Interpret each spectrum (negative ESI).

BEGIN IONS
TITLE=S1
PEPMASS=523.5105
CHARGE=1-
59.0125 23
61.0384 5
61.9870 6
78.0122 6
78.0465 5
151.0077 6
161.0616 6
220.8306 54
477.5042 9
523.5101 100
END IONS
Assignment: The ion is C34H67O3-. This scan alone may not settle the call. Eluted at 1200 s. CE 30.

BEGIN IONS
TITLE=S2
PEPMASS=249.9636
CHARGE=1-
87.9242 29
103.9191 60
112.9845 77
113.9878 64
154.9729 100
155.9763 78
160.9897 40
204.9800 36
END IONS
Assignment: Likely inorganic or metal-containing ion. Estimated probability 0.80. The spectrum may be mixed. Eluted at 1200 s. CE 30.

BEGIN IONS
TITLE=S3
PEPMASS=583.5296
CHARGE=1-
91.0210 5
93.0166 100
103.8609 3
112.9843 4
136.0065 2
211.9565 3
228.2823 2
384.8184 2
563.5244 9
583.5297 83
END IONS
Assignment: Ion formula probably C36H71O5-. Another ion of the same compound would help confirm this. Some main peaks are unassigned, so the spectrum may be mixed. Eluted at 1200 s. CE 30.

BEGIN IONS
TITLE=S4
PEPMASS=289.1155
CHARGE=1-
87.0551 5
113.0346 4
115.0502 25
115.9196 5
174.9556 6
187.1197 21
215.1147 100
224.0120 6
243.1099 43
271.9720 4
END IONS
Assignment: Ion formula probably C10H17N4O6-. Likely class: Carboxylic acids and derivatives. Estimated probability 0.72. Eluted at 1201 s. CE 30.
Peaks: 243.1099 = C9H15N4O4- (CH2O2 lost) | 215.1147 = C8H15N4O3- (C2H2O3 lost) | 187.1197 = C7H15N4O2- (C3H2O4 lost) | 115.0502 = C4H7N2O2- (C6H10N2O4 lost)

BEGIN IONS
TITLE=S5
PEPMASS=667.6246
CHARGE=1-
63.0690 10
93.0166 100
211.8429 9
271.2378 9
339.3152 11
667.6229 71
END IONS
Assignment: Ion formula probably C42H83O5-. Another ion of the same compound would help confirm this. Some main peaks are unassigned, so the spectrum may be mixed. Eluted at 1201 s. CE 30.

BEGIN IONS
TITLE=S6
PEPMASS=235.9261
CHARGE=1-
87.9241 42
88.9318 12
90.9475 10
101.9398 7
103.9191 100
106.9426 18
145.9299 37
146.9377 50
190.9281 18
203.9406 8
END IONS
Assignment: Likely inorganic or metal-containing ion. Estimated probability 0.80. Eluted at 1201 s. CE 30.

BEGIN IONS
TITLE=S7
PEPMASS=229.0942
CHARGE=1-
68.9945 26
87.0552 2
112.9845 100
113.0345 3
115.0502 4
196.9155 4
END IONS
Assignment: Ion formula probably C8H13N4O4-. Another ion of the same compound would help confirm this. Some main peaks are unassigned, so the spectrum may be mixed. The spectrum may be mixed. Eluted at 1201 s. CE 30.

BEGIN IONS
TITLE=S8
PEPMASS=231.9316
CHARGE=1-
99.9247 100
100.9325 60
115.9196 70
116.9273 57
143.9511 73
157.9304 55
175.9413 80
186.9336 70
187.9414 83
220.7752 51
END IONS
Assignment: Likely inorganic or metal-containing ion. Estimated probability 0.80. Eluted at 1201 s. CE 30.

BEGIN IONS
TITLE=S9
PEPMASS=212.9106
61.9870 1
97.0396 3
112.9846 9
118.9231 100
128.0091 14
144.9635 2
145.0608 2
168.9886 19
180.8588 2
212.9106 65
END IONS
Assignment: Likely inorganic or metal-containing ion. Estimated probability 0.80. Eluted at 1202 s. CE 30.

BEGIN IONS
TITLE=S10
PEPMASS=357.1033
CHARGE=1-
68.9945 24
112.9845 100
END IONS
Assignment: Ion formula probably C11H18N4NaO8-. Another ion of the same compound would help confirm this. Eluted at 1202 s. CE 30.

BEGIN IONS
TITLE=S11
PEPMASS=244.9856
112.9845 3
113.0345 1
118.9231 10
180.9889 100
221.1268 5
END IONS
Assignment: Formula candidates: C10H10ClOS2-, score 0.33. Eluted at 1202 s. CE 30.

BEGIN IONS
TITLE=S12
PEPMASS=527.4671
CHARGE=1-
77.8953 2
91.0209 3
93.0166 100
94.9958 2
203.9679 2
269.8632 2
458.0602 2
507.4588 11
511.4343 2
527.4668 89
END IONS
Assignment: The ion is C32H63O5-. Another ion of the same compound would help confirm this. Some main peaks are unassigned, so the spectrum may be mixed. Eluted at 1202 s. CE 30.

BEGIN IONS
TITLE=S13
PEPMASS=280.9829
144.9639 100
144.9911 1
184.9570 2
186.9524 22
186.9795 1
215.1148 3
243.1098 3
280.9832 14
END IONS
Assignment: Likely inorganic or metal-containing ion. Estimated probability 0.80. The spectrum may be mixed. Eluted at 1202 s. CE 30.

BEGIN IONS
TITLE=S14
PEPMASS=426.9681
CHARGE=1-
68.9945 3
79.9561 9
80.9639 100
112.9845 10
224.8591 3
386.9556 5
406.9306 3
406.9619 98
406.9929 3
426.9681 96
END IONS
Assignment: Likely inorganic or metal-containing ion. Estimated probability 0.80. Eluted at 1203 s. CE 30.

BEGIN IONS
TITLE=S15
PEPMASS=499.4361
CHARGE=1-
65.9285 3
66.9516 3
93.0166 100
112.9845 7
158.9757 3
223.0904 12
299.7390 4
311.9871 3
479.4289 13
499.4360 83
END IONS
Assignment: The ion is C30H59O5-. Another ion of the same compound would help confirm this. Some main peaks are unassigned, so the spectrum may be mixed. Eluted at 1203 s. CE 30.

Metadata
Mass spectrometer: Thermo Q Exactive HF-X Orbitrap
Preparation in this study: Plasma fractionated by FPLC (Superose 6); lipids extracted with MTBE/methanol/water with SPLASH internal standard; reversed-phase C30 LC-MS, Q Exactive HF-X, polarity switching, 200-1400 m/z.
Method: reversed phase C30, polarity switching
Run type: pooled QC
Sample metadata: chromatography: Reversed phase; Thermo Accucore C30 (150 x 2.1 mm, 2.6 µm); sample source: Plasma VLDL Fraction; material: Blood (plasma)
Study: Lipidomics characterization from plasma VLDL fractions isolated from human PNPLA3 wild type and human PNPLA3(I148M) knock in mice.
